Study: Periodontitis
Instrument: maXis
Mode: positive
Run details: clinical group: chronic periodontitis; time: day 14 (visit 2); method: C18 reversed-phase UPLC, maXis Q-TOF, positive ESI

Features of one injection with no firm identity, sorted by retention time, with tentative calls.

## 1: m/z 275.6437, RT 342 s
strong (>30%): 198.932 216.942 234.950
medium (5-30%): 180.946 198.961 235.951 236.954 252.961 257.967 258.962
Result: Reads as inorganic or metal-containing ion. (p = 0.80)

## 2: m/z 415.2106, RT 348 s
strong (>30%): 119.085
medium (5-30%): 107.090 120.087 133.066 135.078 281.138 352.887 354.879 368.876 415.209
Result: Tentative composition C24H31O6+. (p = 0.64).
Assigned peaks: 119.085 C9H11+; 133.066 C9H9O+; 281.138 C15H21O5+; 415.209 precursor

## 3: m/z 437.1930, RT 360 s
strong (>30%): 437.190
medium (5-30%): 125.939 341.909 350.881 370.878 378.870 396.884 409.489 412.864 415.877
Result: Tentative composition C24H30NaO6+. Another ion of the same compound would help confirm this.

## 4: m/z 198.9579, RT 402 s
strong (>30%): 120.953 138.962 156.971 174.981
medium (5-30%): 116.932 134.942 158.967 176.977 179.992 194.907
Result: Reads as inorganic or metal-containing ion. (p = 0.80)

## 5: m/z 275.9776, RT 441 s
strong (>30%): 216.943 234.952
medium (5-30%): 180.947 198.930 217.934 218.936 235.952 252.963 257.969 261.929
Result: Reads as inorganic or metal-containing ion. (p = 0.80)

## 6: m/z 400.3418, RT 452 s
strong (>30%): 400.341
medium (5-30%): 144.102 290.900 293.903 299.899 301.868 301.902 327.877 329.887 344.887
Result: Tentative composition C23H46NO4+. This scan alone may not settle the call.

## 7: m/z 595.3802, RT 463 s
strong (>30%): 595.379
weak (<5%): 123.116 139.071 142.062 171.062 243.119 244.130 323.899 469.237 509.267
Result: Tentative composition C33H55O9+. This scan alone may not settle the call.

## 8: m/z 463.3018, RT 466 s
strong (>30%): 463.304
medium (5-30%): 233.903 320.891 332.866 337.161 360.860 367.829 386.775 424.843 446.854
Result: Tentative composition C27H43O6+. This scan alone may not settle the call.

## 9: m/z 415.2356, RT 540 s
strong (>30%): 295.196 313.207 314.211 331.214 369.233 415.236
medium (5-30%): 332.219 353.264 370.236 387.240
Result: Losses from the precursor: CO to 387.240, CH2O2 to 369.233. Tentative formulas, best first: C22H31N4O4+ (73% of fragment height). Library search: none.

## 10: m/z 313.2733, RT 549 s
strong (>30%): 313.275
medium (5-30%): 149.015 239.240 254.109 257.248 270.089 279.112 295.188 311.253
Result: Tentative composition C19H37O3+.

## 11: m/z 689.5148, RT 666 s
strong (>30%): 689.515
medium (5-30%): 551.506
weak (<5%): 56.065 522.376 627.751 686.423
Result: Tentative composition C38H74O8P+. This scan alone may not settle the call.

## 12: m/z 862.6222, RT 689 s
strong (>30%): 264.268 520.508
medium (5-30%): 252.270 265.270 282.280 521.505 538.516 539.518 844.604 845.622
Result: Likely formula C46H87NO13 ([M+H]+, ion C46H88NO13+). Class: Sphingolipids. This scan alone may not settle the call. (p = 0.92).
Assigned peaks: 252.270 C17H34N+; 264.268 C18H34N+; 282.280 C18H36NO+; 520.508 C34H66NO2+; 538.516 C34H68NO3+

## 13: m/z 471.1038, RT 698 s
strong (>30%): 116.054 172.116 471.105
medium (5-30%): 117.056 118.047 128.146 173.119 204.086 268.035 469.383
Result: Reads as aluminium adduct ion (AlC17H25O12Na+). (p = 0.61)

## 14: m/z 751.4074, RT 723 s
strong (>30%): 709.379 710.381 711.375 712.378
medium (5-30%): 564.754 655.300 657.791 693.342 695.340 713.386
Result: Formula: undetermined. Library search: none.

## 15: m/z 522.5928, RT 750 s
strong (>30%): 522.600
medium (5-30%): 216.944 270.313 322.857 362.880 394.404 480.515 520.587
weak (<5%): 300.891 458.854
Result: Tentative composition C36H76N+. This scan alone may not settle the call.

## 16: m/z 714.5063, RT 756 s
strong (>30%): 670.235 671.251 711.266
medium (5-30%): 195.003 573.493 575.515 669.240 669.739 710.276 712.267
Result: Tentative composition C39H73NO8P+. Much of the strong signal is not assigned to this ion.

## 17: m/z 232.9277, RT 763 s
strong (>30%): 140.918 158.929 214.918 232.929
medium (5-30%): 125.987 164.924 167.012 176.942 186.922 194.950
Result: Reads as inorganic or metal-containing ion. This scan alone may not settle the call. (p = 0.78)

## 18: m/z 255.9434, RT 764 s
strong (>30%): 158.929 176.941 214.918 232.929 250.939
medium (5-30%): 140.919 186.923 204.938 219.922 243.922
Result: Reads as inorganic or metal-containing ion. This scan alone may not settle the call. (p = 0.67)
